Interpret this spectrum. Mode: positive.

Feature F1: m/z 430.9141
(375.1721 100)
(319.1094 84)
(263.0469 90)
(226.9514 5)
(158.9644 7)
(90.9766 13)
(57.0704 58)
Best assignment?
Probably not a sample metabolite as such: salt cluster ion, C6O6F9Na4+. tR 7.3 min.

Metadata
Acquired on: Q Exactive
This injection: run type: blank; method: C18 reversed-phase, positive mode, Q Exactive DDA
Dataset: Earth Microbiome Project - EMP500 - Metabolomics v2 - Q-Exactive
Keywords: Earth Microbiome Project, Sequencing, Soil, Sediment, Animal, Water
